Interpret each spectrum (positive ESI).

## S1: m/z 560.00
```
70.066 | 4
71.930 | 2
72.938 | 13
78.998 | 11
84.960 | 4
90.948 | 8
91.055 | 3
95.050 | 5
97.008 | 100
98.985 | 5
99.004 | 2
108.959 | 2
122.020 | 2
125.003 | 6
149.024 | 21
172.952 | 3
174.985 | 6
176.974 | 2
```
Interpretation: Likely inorganic or metal-containing ion. A better scan would help confirm this. Confidence 0.78. It comes off at 19.6 min.

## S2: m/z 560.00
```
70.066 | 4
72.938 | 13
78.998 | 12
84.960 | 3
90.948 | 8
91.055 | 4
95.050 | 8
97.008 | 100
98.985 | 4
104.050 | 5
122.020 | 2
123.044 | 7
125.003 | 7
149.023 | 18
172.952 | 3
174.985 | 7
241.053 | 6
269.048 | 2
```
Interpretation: Likely inorganic or metal-containing ion. A better scan would help confirm this. Confidence 0.78. It comes off at 19.2 min.

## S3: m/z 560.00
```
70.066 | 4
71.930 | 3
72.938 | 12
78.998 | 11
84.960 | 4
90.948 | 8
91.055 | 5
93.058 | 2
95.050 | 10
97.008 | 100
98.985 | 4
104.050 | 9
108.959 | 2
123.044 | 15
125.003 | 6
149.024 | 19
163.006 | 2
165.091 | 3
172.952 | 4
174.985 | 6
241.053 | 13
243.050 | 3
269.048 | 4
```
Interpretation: Likely inorganic or metal-containing ion. A better scan would help confirm this. Confidence 0.78. It comes off at 19.3 min.

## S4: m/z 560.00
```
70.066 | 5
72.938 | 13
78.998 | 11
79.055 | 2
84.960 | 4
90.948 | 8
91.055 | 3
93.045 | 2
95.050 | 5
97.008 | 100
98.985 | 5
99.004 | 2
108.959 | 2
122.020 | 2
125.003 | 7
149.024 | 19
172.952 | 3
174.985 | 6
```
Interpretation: Likely inorganic or metal-containing ion. A better scan would help confirm this. Confidence 0.78. It comes off at 19.5 min.

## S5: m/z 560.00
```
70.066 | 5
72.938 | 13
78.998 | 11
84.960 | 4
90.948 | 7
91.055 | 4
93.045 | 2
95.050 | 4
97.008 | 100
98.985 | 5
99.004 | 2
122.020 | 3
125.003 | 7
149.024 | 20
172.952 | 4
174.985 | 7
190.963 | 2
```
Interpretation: Likely inorganic or metal-containing ion. A better scan would help confirm this. Confidence 0.78. It comes off at 19.5 min.

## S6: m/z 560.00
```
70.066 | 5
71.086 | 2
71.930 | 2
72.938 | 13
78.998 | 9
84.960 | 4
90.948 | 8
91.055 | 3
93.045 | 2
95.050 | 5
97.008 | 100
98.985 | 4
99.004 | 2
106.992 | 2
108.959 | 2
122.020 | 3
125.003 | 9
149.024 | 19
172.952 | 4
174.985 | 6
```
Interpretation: Likely inorganic or metal-containing ion. A better scan would help confirm this. Confidence 0.78. It comes off at 19.5 min.

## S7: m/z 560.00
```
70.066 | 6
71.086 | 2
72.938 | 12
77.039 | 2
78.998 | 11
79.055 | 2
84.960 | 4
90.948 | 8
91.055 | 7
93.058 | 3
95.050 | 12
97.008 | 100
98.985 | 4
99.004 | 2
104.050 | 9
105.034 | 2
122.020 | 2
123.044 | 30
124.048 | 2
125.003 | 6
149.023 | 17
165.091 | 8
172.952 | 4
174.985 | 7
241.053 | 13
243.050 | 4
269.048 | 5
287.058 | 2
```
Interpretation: Likely inorganic or metal-containing ion. A better scan would help confirm this. Confidence 0.78. It comes off at 19.3 min.

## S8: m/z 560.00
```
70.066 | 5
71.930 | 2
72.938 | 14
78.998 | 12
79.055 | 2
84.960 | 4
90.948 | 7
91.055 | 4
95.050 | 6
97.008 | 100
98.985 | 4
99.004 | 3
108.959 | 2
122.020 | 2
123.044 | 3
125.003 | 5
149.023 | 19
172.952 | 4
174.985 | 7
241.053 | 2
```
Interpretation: Likely inorganic or metal-containing ion. A better scan would help confirm this. Confidence 0.78. It comes off at 19.2 min.

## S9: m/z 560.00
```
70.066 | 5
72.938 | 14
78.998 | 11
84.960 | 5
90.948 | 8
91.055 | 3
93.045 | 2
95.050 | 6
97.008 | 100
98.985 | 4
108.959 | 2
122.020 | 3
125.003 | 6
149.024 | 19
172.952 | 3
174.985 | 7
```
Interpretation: Likely inorganic or metal-containing ion. A better scan would help confirm this. Confidence 0.78. It comes off at 19.4 min.

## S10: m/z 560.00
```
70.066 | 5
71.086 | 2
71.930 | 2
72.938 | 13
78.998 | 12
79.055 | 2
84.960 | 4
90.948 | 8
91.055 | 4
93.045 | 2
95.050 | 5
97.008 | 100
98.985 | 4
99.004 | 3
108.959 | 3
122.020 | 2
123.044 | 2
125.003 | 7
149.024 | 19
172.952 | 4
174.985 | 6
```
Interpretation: Likely inorganic or metal-containing ion. A better scan would help confirm this. Confidence 0.78. It comes off at 19.4 min.

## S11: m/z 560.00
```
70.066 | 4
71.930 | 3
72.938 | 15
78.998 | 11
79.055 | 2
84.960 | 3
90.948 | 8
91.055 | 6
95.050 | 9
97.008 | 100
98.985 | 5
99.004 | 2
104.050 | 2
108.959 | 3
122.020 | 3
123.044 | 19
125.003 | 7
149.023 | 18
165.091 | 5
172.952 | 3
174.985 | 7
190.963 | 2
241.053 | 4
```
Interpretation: Likely inorganic or metal-containing ion. A better scan would help confirm this. Confidence 0.78. It comes off at 19.3 min.

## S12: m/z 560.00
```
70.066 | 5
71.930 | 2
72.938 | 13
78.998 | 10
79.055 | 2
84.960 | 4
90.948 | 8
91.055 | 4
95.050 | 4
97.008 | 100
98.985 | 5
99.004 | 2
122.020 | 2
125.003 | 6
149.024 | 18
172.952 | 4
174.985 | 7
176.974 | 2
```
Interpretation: Likely inorganic or metal-containing ion. A better scan would help confirm this. Confidence 0.78. It comes off at 19.5 min.

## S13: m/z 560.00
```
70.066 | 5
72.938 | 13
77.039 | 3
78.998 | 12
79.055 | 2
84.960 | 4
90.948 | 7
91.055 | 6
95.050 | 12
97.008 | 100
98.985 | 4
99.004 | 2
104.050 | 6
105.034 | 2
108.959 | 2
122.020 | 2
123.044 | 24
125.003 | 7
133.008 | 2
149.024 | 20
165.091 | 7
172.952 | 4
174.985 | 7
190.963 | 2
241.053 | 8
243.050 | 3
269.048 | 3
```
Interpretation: Likely inorganic or metal-containing ion. A better scan would help confirm this. Confidence 0.78. It comes off at 19.3 min.

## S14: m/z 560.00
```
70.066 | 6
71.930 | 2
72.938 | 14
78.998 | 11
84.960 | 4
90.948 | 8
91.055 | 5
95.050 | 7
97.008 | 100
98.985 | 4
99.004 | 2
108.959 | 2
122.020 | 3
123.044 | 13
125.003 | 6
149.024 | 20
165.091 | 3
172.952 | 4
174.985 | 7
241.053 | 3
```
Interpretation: Likely inorganic or metal-containing ion. A better scan would help confirm this. Confidence 0.78. It comes off at 19.4 min.

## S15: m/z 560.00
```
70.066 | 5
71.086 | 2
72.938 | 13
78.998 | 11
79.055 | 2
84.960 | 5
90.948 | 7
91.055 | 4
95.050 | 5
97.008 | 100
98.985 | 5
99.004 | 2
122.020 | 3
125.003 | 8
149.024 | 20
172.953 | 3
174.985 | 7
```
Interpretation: Likely inorganic or metal-containing ion. A better scan would help confirm this. Confidence 0.78. It comes off at 19.6 min.

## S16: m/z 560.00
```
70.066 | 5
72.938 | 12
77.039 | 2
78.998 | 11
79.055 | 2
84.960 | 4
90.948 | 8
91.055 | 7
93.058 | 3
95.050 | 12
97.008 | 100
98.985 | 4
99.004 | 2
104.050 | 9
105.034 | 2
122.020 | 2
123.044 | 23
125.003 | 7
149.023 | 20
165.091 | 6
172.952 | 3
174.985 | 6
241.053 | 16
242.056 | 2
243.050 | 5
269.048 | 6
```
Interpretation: Likely inorganic or metal-containing ion. A better scan would help confirm this. Confidence 0.78. It comes off at 19.3 min.

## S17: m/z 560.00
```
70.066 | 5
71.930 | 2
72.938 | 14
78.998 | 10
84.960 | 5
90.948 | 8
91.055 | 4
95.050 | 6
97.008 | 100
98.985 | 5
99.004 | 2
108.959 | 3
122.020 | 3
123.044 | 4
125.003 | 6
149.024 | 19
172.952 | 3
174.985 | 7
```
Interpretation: Likely inorganic or metal-containing ion. A better scan would help confirm this. Confidence 0.78. It comes off at 19.4 min.

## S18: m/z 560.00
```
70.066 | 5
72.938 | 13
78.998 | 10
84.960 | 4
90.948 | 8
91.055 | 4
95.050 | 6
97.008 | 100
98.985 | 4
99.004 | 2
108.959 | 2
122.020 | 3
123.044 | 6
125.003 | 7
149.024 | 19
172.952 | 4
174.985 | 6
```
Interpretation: Likely inorganic or metal-containing ion. A better scan would help confirm this. Confidence 0.78. It comes off at 19.4 min.

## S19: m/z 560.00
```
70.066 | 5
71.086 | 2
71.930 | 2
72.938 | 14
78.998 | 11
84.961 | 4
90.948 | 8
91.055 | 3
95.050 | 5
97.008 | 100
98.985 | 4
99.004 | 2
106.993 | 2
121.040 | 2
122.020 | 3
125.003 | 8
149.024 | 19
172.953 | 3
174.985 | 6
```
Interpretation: Likely inorganic or metal-containing ion. A better scan would help confirm this. Confidence 0.78. It comes off at 19.6 min.

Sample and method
MS platform: Q Exactive
Run type: standard
Study: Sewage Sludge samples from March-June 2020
